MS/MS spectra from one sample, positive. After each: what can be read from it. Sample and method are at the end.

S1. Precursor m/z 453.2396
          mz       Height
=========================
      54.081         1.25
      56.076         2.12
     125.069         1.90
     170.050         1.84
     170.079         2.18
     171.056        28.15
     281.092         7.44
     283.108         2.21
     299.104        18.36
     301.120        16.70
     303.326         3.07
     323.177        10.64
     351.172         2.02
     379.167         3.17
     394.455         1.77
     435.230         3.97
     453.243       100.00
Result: Ion formula probably C21H38N2NaO5S+. This scan alone may not settle the call. Confidence 0.75. Elutes at 3.6 min.
Peaks:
- 453.243: C21H38N2NaO5S+ (precursor)
- 435.230: C21H36N2NaO4S+ (loss of H2O)
- 379.167: C17H28N2NaO4S+ (loss of C4H10O)
- 351.172: C16H28N2NaO3S+
- 323.177: C15H28N2NaO2S+
- 301.120: C11H22N2NaO4S+
- 299.104: C11H20N2NaO4S+
- 170.079: C6H13NNaO3+
- 125.069: C4H10N2NaO+

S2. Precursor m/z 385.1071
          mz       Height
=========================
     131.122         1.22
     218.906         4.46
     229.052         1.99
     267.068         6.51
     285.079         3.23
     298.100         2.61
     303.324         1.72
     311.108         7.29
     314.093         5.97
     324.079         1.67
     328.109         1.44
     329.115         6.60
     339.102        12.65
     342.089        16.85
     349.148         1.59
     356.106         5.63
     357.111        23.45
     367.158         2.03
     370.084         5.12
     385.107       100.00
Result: C24H17O5+; most likely C24H16O5 as [M+H]+. No structure assigned. Elutes at 3.5 min.

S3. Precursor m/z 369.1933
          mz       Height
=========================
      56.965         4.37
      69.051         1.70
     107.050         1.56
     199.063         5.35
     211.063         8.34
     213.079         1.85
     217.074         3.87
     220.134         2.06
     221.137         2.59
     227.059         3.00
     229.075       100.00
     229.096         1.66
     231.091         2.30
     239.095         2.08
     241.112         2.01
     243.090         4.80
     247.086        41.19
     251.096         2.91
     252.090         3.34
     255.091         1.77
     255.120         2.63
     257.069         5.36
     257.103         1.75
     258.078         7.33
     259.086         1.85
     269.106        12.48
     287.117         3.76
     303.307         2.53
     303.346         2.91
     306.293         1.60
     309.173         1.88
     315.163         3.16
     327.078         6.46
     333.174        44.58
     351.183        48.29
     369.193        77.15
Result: Reads as metal adduct ion. Confidence 0.60. Elutes at 3.4 min.

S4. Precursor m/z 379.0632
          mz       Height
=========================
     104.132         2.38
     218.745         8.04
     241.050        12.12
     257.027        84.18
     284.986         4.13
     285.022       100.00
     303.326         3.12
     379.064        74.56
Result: Candidate ion formulas, none certain: C21H15O5S+ (score 0.80, explains 80%). Top candidate: [M+H]+ of C21H14O5S. Assuming C21H15O5S+: fragments: 285.022 C15H9O4S+, 257.027 C14H9O3S+, 241.050 C14H9O4+. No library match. Elutes at 3.5 min.

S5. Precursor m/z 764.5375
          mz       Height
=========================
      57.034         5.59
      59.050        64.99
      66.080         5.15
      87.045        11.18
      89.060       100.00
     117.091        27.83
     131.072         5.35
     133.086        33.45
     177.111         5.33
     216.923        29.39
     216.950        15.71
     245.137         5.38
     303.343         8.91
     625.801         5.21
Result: Ion formula probably C36H78NO15+. Confidence 0.65. Elutes at 3.6 min.
Peaks:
- 133.086: C6H13O3+
- 117.091: C6H13O2+
- 89.060: C4H9O2+
- 87.045: C4H7O2+
- 59.050: C3H7O+
- 57.034: C3H5O+
Candidates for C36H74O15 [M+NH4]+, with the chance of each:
- CCCCCCCCOCCOCCOCCOCCOCCOCCOCCOCCOCCOCCOCCOCCOCCOCCO, p=0.30
- not listed, p=0.70

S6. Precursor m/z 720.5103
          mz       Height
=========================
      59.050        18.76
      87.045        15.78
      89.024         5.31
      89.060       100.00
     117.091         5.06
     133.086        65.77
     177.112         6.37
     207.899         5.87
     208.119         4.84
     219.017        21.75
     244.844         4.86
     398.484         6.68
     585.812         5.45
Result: Fragments with one fitting formula: 133.086 C6H13O3+, 117.091 C6H13O2+, 89.060 C4H9O2+, 87.045 C4H7O2+. No confident formula. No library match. Elutes at 3.7 min.

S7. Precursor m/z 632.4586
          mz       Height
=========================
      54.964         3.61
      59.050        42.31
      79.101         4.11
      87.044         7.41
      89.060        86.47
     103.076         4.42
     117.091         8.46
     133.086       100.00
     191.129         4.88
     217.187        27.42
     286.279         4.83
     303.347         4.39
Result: C30H66NO12+; most likely C30H62O12 as [M+NH4]+. No structure assigned. Confidence 0.86. Elutes at 3.6 min.
Peaks:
- 191.129: C9H19O4+
- 133.086: C6H13O3+
- 117.091: C6H13O2+
- 103.076: C5H11O2+
- 89.060: C4H9O2+
- 87.044: C4H7O2+
- 59.050: C3H7O+
Candidates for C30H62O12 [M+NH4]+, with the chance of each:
- CC(CO)OCC(C)OCC(C)OCC(C)OCC(C)OCC(C)OCC(C)OCC(C)OCCOCCOCCO (in silico), p=0.10
- not listed, p=0.90

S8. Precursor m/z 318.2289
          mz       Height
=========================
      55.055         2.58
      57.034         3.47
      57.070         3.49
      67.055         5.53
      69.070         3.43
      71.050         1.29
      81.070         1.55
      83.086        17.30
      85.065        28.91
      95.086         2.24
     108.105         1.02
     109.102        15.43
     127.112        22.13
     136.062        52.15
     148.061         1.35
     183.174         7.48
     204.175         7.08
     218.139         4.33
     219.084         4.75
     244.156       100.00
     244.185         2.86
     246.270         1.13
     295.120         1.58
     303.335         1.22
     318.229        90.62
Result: Fragments with one fitting formula: 136.062 C5H6N5+, 127.112 C8H15O+, 109.102 C8H13+, 85.065 C5H9O+, 83.086 C6H11+, 67.055 C5H7+. Candidate ion formulas, none certain: C17H28N5O+ (score 0.41, explains 82%). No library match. Elutes at 3.5 min.

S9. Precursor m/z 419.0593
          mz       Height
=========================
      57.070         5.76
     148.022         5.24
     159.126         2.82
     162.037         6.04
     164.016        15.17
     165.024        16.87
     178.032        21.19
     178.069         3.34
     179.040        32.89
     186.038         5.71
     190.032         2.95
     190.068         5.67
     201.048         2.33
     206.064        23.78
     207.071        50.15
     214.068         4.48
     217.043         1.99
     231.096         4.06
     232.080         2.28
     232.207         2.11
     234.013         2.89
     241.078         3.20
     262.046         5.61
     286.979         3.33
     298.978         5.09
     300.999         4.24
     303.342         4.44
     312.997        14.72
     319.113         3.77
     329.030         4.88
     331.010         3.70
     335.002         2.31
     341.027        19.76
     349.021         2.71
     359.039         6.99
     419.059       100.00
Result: Precursor loses C2H4O2 to 359.039. Fragments with one fitting formula: 57.070 C4H9+. No confident formula. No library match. Elutes at 3.7 min.

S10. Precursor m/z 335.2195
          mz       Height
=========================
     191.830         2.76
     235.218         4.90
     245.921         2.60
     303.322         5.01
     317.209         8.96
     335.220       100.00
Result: Ion formula probably C18H32NaO4+. Elutes at 3.7 min.

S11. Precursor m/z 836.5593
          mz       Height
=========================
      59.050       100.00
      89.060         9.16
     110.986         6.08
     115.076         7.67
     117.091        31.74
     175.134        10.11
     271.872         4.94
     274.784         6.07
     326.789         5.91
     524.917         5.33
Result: Fragments with one fitting formula: 117.091 C6H13O2+, 115.076 C6H11O2+, 89.060 C4H9O2+, 59.050 C3H7O+. No confident formula. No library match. Elutes at 3.6 min.

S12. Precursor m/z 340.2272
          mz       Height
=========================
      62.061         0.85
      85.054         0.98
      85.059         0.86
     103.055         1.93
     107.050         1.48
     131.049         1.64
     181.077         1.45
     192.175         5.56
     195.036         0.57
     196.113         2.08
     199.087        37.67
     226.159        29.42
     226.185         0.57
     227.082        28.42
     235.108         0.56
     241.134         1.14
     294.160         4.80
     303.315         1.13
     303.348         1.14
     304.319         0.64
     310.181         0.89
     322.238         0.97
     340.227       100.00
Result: Ion formula probably C22H30NO2+. Elutes at 3.6 min.

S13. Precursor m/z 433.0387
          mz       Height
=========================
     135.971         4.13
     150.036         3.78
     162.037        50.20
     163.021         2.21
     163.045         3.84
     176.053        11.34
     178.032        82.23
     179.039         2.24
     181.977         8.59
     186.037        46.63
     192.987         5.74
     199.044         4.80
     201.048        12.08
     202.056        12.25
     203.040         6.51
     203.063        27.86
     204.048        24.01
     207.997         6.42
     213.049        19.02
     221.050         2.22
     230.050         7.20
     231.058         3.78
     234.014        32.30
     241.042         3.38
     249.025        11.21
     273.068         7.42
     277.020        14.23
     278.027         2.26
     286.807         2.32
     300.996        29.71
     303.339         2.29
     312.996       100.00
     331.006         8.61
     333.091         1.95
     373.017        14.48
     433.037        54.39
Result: Precursor loses C2H4O2 to 373.017, C5H8O4 to 300.996. Candidate ion formulas, none certain: C17H19Cl2N2O5S+ (score 0.40, explains 100%). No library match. Elutes at 3.5 min.

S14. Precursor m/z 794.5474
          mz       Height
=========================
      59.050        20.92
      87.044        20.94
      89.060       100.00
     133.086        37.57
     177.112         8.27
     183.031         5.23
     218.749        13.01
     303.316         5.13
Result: Fragments with one fitting formula: 133.086 C6H13O3+, 89.060 C4H9O2+, 87.044 C4H7O2+, 59.050 C3H7O+. No confident formula. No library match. Elutes at 3.4 min.

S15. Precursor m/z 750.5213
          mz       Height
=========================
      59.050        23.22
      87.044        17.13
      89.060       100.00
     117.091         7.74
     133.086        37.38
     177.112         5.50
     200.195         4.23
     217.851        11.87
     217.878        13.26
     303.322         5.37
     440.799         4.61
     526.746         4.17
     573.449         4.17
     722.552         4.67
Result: Fragments with one fitting formula: 133.086 C6H13O3+, 117.091 C6H13O2+, 89.060 C4H9O2+, 87.044 C4H7O2+. No confident formula. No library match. Elutes at 3.4 min.

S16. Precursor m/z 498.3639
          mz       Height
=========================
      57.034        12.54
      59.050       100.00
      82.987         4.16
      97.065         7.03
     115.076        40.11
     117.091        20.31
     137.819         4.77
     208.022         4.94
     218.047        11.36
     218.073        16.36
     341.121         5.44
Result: C24H52NO9+; most likely C24H48O9 as [M+NH4]+. No structure assigned. Confidence 0.86. Elutes at 3.6 min.
Peaks:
- 117.091: C6H13O2+
- 115.076: C6H11O2+
- 97.065: C6H9O+
- 59.050: C3H7O+
- 57.034: C3H5O+

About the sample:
Organism listed for the study: Staphylococcus
MS platform: Q Exactive HF
Preparation in this study: Butanol extraction of culture supernatant; LC-MS/MS on Q Exactive HF.
Title: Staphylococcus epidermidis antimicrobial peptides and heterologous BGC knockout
Keywords: Antimicrobial Peptides, Non-targeted Metabolomics
